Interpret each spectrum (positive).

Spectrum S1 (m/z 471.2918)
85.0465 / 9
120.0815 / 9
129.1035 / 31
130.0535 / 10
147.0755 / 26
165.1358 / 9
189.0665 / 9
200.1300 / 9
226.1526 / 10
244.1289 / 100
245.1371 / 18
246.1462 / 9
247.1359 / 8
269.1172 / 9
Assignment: C21H39N6O6+; most likely C21H38N6O6 as [M+H]+. No structure assigned. This scan alone may not settle the call. Confidence 0.79. Retention 0.6 min.
Structure candidates for C21H38N6O6 [M+H]+, most likely first: 0.13 CC(C)C(NC(=O)C(N)CCCCN)C(=O)N1CCCC1C(=O)NC(CCC(N)=O)C(=O)O (in silico); 0.87 none of these
Fragment ions: 120.0815 C8H10N+; 147.0755 C5H11N2O3+; 189.0665 C10H9N2O2+; 244.1289 C10H18N3O4+; 269.1172 C6H17N6O6+

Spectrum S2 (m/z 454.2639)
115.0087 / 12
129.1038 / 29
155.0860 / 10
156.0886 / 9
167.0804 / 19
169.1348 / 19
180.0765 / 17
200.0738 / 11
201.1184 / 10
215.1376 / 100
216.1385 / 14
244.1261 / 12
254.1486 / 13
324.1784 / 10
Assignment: Small ions: 155.0860 C12H11+. Retention 2.5 min.

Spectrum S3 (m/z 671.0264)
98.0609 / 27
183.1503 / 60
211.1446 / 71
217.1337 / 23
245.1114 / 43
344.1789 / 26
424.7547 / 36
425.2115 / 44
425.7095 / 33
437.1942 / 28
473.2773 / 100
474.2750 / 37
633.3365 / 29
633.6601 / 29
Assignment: Small ions: 98.0609 C5H8NO+. Retention 4.7 min.

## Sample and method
Study organism: Homo sapiens
Mass spectrometer: maXis
Preparation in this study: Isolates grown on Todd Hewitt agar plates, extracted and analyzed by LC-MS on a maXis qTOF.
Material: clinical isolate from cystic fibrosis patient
Medium: Todd Hewitt agar
Dataset: CF Strains Todd Hewitt Agar
MassIVE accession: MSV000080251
